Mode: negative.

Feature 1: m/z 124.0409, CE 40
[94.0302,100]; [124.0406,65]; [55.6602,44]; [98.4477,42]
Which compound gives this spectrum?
C6H6NO2-; most likely C6H7NO2 as [M-H]-. No structure assigned. A better scan would help confirm this. RT 38 s.
Structure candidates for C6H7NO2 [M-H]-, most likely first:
5-(hydroxymethyl)-1H-pyrrole-2-carbaldehyde, O=Cc1ccc(CO)[nH]1: 23%
3-Hydroxypyridine-2-methanol, OCc1ncccc1O: 4%
4-(hydroxymethyl)-1H-pyrrole-2-carbaldehyde, O=Cc1cc(CO)c[nH]1: 3%
none of these: 70%

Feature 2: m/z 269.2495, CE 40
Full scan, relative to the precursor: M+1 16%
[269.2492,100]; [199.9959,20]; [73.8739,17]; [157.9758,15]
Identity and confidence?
The ion is C17H33O2-. RT 38 s.

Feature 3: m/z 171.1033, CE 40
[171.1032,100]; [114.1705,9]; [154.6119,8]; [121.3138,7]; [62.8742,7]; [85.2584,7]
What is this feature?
The ion is C9H15O3-. A better scan would help confirm this. The spectrum may be mixed. RT 42 s.

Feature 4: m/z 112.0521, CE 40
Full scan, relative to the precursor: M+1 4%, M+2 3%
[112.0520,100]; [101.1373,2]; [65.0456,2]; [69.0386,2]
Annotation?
Best ion formula, uncertain: C4H6N3O-. RT 42 s.

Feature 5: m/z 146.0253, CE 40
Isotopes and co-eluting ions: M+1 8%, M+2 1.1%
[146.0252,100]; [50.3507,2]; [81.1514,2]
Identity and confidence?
Best ion formula, uncertain: C8H4NO2-. A better scan would help confirm this. RT 43 s.

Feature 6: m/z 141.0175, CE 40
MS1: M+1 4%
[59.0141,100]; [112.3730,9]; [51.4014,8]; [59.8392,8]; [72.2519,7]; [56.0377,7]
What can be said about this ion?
Reads as salt cluster ion (C4H6O4Na-). A better scan would help confirm this. RT 44 s.

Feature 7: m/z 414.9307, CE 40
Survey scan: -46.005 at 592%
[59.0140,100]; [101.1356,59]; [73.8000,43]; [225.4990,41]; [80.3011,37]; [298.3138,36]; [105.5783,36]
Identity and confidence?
Likely inorganic or metal-containing ion. A better scan would help confirm this. RT 44 s.

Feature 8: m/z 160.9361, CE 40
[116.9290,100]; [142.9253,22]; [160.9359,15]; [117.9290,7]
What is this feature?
Likely inorganic or metal-containing ion. RT 45 s.

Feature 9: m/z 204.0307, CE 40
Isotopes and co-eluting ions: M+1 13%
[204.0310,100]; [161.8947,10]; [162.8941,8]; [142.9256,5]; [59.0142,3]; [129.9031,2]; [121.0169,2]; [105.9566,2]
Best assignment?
Likely inorganic or metal-containing ion. RT 46 s.

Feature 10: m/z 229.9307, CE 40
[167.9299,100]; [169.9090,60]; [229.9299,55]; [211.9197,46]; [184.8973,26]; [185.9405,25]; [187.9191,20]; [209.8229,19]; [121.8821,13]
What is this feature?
Likely inorganic or metal-containing ion. RT 46 s.

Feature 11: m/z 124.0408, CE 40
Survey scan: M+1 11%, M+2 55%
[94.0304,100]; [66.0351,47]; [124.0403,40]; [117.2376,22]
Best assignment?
C6H6NO2-; most likely C6H7NO2 as [M-H]-. No structure assigned. Class: Organooxygen compounds. RT 49 s.
Structure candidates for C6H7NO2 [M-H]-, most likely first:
5-(hydroxymethyl)-1H-pyrrole-2-carbaldehyde, O=Cc1ccc(CO)[nH]1: 33%
4-(hydroxymethyl)-1H-pyrrole-2-carbaldehyde, O=Cc1cc(CO)c[nH]1: 11%
3-(hydroxymethyl)-1H-pyrrole-2-carbaldehyde, O=Cc1[nH]ccc1CO: 3%
none of these: 53%

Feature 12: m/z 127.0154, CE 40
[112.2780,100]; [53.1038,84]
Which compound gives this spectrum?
Best ion formula, uncertain: C4H3N2O3-. A better scan would help confirm this. Some main peaks are unassigned, so the spectrum may be mixed. RT 49 s.

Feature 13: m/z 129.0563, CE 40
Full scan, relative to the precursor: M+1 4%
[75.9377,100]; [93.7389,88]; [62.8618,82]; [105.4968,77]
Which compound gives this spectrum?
Best ion formula, uncertain: C6H9O3-. A better scan would help confirm this. Some main peaks are unassigned, so the spectrum may be mixed. RT 50 s.

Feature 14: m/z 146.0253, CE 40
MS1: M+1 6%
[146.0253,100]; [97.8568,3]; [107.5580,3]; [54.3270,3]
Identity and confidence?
Best ion formula, uncertain: C8H4NO2-. A better scan would help confirm this. RT 53 s.

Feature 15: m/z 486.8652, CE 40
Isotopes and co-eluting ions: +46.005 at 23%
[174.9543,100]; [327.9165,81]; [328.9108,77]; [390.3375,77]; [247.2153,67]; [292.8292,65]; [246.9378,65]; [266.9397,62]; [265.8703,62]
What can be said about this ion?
Likely inorganic or metal-containing ion. RT 55 s.

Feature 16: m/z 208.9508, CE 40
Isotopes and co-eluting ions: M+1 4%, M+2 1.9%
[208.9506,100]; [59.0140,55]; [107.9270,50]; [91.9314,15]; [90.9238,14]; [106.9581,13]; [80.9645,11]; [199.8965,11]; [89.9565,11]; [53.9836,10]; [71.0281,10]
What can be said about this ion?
Likely inorganic or metal-containing ion. RT 55 s.

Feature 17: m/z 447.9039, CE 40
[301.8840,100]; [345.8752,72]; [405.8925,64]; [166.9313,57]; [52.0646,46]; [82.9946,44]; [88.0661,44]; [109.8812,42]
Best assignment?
Likely inorganic or metal-containing ion. RT 55 s.

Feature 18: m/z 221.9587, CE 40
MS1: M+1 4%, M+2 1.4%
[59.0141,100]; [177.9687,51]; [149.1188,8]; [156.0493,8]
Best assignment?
Likely inorganic or metal-containing ion. A better scan would help confirm this. RT 56 s.

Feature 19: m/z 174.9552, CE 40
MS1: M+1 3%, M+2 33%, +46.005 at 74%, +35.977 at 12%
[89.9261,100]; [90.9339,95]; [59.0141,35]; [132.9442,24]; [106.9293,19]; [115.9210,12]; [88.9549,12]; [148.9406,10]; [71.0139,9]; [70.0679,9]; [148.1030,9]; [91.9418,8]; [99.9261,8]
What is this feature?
Likely inorganic or metal-containing ion. RT 56 s.

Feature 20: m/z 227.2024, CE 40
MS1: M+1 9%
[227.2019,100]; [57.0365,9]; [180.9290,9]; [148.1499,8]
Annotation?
Best ion formula, uncertain: C14H27O2-. RT 57 s.

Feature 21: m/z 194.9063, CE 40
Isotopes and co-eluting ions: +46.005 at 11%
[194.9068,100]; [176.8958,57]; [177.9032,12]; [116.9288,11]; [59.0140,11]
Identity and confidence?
Likely inorganic or metal-containing ion. RT 57 s.

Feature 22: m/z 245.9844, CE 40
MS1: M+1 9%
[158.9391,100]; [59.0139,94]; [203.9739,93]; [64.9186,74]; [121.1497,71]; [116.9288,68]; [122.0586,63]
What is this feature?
Likely inorganic or metal-containing ion. RT 60 s.

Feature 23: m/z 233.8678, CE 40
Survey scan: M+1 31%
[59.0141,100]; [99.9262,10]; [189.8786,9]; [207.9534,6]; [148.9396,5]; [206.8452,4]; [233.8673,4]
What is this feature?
Likely inorganic or metal-containing ion. RT 61 s.

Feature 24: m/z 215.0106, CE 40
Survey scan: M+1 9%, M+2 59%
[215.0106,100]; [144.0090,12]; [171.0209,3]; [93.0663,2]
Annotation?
C10H3N2O4-; most likely C10H4N2O4 as [M-H]-. No structure assigned. RT 61 s.
Structure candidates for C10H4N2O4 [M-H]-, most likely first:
pyrrolo[3,4-f]isoindole-1,3,5,7-tetrone, O=c1[nH]c(=O)c2cc3c(=O)[nH]c(=O)c3cc12: 33%
1,7-dihydropyrrolo[3,2-f]indole-2,3,5,6-tetrone, O=c1[nH]c2cc3[nH]c(=O)c(=O)c3cc2c1=O: 14%
3,5-diiminofuro[3,4-f][2]benzofuran-1,7-dione, N=c1oc(=O)c2cc3c(=O)oc(=N)c3cc12: 8%
1,5-dihydropyrrolo[2,3-f]indole-2,3,6,7-tetrone, O=c1[nH]c2cc3c(=O)c(=O)[nH]c3cc2c1=O: 7%
none of these: 38%

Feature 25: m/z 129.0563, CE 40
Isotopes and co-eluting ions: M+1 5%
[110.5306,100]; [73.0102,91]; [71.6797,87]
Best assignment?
Best ion formula, uncertain: C6H9O3-. A better scan would help confirm this. Some main peaks are unassigned, so the spectrum may be mixed. RT 62 s.

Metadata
Source: Mus musculus
Instrument: Thermo Q Exactive HF hybrid Orbitrap
Genotype: Shank3b knockout
Material: anterior cingulate cortex
Sample: sample source: Anterior Cingulate Cortex; chromatography: Reversed phase; Thermo Hypersil GOLD aQ (100 x 2.1mm,1.9um)
Data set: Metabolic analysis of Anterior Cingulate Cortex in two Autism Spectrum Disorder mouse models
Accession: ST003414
